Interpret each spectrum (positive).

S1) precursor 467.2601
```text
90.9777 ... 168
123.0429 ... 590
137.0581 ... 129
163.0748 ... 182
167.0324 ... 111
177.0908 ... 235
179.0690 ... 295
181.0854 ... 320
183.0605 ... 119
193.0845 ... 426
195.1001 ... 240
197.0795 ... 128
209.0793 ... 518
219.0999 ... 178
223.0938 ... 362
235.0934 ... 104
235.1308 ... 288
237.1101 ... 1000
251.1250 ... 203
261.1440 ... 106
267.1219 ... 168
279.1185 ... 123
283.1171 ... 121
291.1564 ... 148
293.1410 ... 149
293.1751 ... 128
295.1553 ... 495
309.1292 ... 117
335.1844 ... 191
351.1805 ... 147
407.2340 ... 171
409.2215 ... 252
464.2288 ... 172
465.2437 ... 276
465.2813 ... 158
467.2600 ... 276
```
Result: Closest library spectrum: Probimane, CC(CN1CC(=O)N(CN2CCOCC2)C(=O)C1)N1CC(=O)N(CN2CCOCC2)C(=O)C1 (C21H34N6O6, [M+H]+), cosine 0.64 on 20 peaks; too weak to name it. tR 669 s.

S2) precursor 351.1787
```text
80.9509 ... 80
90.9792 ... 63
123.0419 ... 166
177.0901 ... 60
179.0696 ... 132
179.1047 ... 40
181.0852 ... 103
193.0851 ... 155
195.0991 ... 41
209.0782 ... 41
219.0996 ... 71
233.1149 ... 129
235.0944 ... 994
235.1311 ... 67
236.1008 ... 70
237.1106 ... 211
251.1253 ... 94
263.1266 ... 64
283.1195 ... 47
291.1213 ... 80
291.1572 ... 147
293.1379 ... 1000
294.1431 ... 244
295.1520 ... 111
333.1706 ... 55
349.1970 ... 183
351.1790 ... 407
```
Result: C17H28NaO6+; most likely C17H28O6 as [M+Na]+. No structure assigned. tR 675 s.
Peaks: 351.1790 C17H28NaO6+ precursor; 333.1706 C17H26NaO5+ (H2O lost); 295.1520 C14H24NaO5+ (C3H4O lost); 291.1572 C15H24NaO4+ (C2H4O2 lost); 291.1213 C14H20NaO5+ (C3H8O lost); 263.1266 C13H20NaO4+ (C4H8O2 lost); 251.1253 C12H20NaO4+; 237.1106 C11H18NaO4+; 235.1311 C12H20NaO3+; 235.0944 C11H16NaO4+; 233.1149 C12H18NaO3+; 219.0996 C11H16NaO3+; 209.0782 C9H14NaO4+; 195.0991 C9H16NaO3+; 193.0851 C9H14NaO3+; 181.0852 C8H14NaO3+; 179.1047 C9H16NaO2+; 179.0696 C8H12NaO3+; 177.0901 C9H14NaO2+; 123.0419 C5H8NaO2+; 90.9792 C3NaO2+

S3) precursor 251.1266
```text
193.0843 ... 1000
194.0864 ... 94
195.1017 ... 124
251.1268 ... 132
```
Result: C12H20NaO4+; most likely C12H20O4 as [M+Na]+. No structure assigned. tR 676 s.
Peaks: 251.1268 C12H20NaO4+ precursor; 195.1017 C11H15O3+ (CH5NaO lost); 193.0843 C9H14NaO3+ (C3H6O lost)

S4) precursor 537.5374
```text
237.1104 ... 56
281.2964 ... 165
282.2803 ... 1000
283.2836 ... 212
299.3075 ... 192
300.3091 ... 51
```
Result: C34H69N2O2+; most likely C34H68N2O2 as [M+H]+. No structure assigned. This scan alone may not settle the call. tR 677 s.
Possible structures for C34H68N2O2 [M+H]+ (probability): N-[2-(hexadecanoylamino)ethyl]hexadecanamide, CCCCCCCCCCCCCCCC(=O)NCCNC(=O)CCCCCCCCCCCCCCC (16%); 2-hexyl-N-[2-(2-hexyldecanoylamino)ethyl]decanamide, CCCCCCCCC(CCCCCC)C(=O)NCCNC(=O)C(CCCCCC)CCCCCCCC (3%); none of these (81%)
Peaks: 299.3075 C18H39N2O+; 282.2803 C18H36NO+; 281.2964 C18H37N2+

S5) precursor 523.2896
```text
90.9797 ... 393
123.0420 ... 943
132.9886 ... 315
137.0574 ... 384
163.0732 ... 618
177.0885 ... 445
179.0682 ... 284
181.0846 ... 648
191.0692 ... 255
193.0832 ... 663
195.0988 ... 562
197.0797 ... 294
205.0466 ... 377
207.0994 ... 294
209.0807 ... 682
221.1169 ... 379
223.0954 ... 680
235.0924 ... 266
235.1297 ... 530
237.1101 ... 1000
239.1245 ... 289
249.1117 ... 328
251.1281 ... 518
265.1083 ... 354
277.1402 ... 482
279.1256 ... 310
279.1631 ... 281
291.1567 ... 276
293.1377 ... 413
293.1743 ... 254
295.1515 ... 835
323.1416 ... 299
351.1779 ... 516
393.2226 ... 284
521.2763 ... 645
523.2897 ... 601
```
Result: Ranked ion formulas (unconfirmed): C26H44NaO9+ 0.11. tR 682 s.

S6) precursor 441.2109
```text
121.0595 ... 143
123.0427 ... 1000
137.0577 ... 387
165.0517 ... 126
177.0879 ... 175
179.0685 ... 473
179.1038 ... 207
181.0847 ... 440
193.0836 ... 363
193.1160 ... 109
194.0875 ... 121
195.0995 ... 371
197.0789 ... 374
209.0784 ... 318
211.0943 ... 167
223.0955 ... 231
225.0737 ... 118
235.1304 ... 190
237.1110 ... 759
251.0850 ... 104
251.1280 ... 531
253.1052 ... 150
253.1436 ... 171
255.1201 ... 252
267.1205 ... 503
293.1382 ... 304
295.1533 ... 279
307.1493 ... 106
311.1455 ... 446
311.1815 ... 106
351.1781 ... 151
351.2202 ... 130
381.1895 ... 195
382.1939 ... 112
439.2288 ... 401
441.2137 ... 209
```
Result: C20H34NaO9+; most likely C20H34O9 as [M+Na]+. No structure assigned. tR 684 s.
Peaks: 441.2137 C20H34NaO9+ precursor; 381.1895 C18H30NaO7+ (C2H4O2 lost); 351.1781 C17H28NaO6+ (C3H6O3 lost); 311.1455 C14H24NaO6+; 295.1533 C14H24NaO5+; 293.1382 C14H22NaO5+; 267.1205 C12H20NaO5+; 255.1201 C11H20NaO5+; 253.1052 C11H18NaO5+; 237.1110 C11H18NaO4+; 235.1304 C12H20NaO3+; 225.0737 C9H14NaO5+; 223.0955 C10H16NaO4+; 211.0943 C9H16NaO4+; 209.0784 C9H14NaO4+; 197.0789 C8H14NaO4+; 195.0995 C9H16NaO3+; 193.0836 C9H14NaO3+; 181.0847 C8H14NaO3+; 179.1038 C9H16NaO2+; 179.0685 C8H12NaO3+; 165.0517 C7H10NaO3+; 137.0577 C6H10NaO2+; 123.0427 C5H8NaO2+

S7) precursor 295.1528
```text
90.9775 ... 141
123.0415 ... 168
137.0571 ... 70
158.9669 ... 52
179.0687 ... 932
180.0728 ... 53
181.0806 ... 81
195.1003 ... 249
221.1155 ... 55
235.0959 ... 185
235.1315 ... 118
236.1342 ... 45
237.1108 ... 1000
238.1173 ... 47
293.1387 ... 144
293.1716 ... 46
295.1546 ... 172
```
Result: Best ion formula, uncertain: C14H24NaO5+. tR 687 s.
Possible structures for C14H24O5 [M+Na]+ (probability): 1,2-bis[(4S)-2,2-dimethyl-1,3-dioxolan-4-yl]but-3-en-2-ol, C=CC(O)(CC1COC(C)(C)O1)C1COC(C)(C)O1 (16%); none of these (84%)
Peaks: 295.1546 C14H24NaO5+ precursor; 237.1108 C11H18NaO4+ (C3H6O lost); 235.1315 C12H20NaO3+ (C2H4O2 lost); 235.0959 C11H16NaO4+ (C3H8O lost); 221.1155 C11H18NaO3+ (C3H6O2 lost); 195.1003 C9H16NaO3+; 179.0687 C8H12NaO3+; 137.0571 C6H10NaO2+; 123.0415 C5H8NaO2+

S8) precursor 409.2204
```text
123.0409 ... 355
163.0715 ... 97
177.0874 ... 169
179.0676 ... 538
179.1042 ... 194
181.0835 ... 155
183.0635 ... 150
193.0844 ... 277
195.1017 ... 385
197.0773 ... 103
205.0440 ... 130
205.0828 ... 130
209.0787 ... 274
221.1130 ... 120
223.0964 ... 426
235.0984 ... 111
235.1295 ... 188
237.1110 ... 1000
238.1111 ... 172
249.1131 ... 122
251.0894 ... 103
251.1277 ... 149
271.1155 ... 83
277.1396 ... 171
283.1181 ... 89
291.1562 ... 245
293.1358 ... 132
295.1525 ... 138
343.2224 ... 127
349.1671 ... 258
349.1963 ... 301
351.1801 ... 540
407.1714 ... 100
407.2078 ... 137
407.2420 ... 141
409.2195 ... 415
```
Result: Best ion formula, uncertain: C20H34NaO7+. This scan alone may not settle the call. tR 697 s.
Peaks: 409.2195 C20H34NaO7+ precursor; 295.1525 C14H24NaO5+; 293.1358 C14H22NaO5+; 291.1562 C15H24NaO4+; 271.1155 C11H20NaO6+; 251.0894 C11H16NaO5+; 237.1110 C11H18NaO4+; 209.0787 C9H14NaO4+; 195.1017 C11H15O3+; 193.0844 C9H14NaO3+; 183.0635 C7H12NaO4+; 181.0835 C8H14NaO3+; 179.1042 C9H16NaO2+; 179.0676 C8H12NaO3+

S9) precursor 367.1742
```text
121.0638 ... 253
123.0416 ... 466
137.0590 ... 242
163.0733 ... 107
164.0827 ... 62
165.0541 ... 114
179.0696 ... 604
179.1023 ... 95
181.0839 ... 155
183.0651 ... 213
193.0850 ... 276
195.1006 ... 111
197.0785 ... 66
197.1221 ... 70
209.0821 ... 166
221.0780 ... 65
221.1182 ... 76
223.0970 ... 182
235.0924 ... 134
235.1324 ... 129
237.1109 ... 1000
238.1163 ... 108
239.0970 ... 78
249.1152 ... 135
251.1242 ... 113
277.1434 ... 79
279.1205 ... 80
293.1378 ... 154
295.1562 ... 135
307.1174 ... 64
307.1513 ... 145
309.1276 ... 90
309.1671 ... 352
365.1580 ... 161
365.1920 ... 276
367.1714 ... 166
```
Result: C17H28NaO7+; most likely C17H28O7 as [M+Na]+. No structure assigned. This scan alone may not settle the call. tR 698 s.
Peaks: 367.1714 C17H28NaO7+ precursor; 309.1671 C15H26NaO5+ (C2H2O2 lost); 307.1513 C15H24NaO5+ (C2H4O2 lost); 307.1174 C14H20NaO6+ (C3H8O lost); 295.1562 C16H23O5+ (CH5NaO2 lost); 279.1205 C13H20NaO5+ (C4H8O2 lost); 237.1109 C11H18NaO4+; 235.1324 C12H20NaO3+; 223.0970 C12H15O4+; 221.1182 C13H17O3+; 221.0780 C10H14NaO4+; 209.0821 C11H13O4+; 197.0785 C8H14NaO4+; 195.1006 C9H16NaO3+; 193.0850 C9H14NaO3+; 183.0651 C9H11O4+; 181.0839 C8H14NaO3+; 179.0696 C8H12NaO3+; 163.0733 C8H12NaO2+; 123.0416 C5H8NaO2+; 121.0638 C6H10NaO+

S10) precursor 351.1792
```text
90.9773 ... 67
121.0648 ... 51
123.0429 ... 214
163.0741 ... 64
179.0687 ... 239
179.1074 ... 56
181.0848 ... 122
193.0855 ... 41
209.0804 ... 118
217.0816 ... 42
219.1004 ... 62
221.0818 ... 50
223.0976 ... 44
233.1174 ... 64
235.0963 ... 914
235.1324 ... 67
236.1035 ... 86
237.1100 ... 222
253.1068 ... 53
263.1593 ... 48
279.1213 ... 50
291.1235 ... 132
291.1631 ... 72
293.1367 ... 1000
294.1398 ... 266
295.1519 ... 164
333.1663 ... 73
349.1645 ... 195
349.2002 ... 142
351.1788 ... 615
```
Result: C17H28NaO6+; most likely C17H28O6 as [M+Na]+. No structure assigned. tR 708 s.
Peaks: 351.1788 C17H28NaO6+ precursor; 333.1663 C17H26NaO5+ (H2O lost); 295.1519 C14H24NaO5+ (C3H4O lost); 293.1367 C14H22NaO5+ (C3H6O lost); 279.1213 C13H20NaO5+ (C4H8O lost); 237.1100 C11H18NaO4+; 235.0963 C11H16NaO4+; 233.1174 C14H17O3+; 223.0976 C12H15O4+; 219.1004 C11H16NaO3+; 181.0848 C8H14NaO3+; 179.1074 C11H15O2+; 179.0687 C8H12NaO3+; 163.0741 C8H12NaO2+; 123.0429 C5H8NaO2+; 121.0648 C8H9O+

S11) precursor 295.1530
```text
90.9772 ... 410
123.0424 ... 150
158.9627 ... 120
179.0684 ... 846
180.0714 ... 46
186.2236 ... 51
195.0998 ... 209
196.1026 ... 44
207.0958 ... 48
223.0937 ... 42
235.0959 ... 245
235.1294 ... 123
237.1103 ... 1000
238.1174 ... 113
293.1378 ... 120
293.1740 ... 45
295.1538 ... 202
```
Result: Best ion formula, uncertain: C14H24NaO5+. tR 720 s.
Possible structures for C14H24O5 [M+Na]+ (probability): 1,2-bis[(4S)-2,2-dimethyl-1,3-dioxolan-4-yl]but-3-en-2-ol, C=CC(O)(CC1COC(C)(C)O1)C1COC(C)(C)O1 (16%); none of these (84%)
Peaks: 295.1538 C14H24NaO5+ precursor; 237.1103 C11H18NaO4+ (C3H6O lost); 235.0959 C11H16NaO4+ (C3H8O lost); 223.0937 C10H16NaO4+ (C4H8O lost); 195.0998 C9H16NaO3+; 179.0684 C8H12NaO3+; 123.0424 C5H8NaO2+

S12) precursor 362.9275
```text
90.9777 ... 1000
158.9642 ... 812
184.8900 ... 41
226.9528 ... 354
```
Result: Reads as salt cluster ion (C5H5O10Na6+). tR 730 s.

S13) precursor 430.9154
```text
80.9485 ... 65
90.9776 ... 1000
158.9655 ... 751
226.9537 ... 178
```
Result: Reads as salt cluster ion (C6H6O12Na7+). tR 732 s.

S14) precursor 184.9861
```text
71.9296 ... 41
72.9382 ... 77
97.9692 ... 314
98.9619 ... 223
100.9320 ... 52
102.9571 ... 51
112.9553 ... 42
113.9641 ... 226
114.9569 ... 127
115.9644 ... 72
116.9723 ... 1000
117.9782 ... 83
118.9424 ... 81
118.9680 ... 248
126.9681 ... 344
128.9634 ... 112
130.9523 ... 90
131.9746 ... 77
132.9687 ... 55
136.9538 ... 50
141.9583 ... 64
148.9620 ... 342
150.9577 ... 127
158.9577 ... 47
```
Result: Likely inorganic or metal-containing ion. tR 735 s.

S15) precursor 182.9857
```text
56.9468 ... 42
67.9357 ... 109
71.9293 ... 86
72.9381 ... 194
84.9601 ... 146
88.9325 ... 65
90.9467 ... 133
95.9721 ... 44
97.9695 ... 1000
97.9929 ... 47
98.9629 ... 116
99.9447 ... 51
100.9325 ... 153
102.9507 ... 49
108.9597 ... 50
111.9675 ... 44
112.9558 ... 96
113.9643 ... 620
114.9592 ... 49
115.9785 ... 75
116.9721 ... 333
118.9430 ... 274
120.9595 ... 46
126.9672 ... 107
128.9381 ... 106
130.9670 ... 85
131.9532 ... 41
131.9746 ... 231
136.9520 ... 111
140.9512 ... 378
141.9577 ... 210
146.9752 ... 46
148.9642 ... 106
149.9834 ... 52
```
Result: Likely inorganic or metal-containing ion. tR 740 s.

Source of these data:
Organism or sample type: Ceratotherium simum simum
MS platform: maXis
Preparation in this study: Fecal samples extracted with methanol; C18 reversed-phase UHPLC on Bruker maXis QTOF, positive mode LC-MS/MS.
Study design: Untargeted LC-MS/MS metabolomics of rhinoceros fecal extracts from a zoo, collected across many animals and time points. The design includes blanks, pooled QC, spiked QC and standard mixes.
Material: feces
Extract: methanol
Method: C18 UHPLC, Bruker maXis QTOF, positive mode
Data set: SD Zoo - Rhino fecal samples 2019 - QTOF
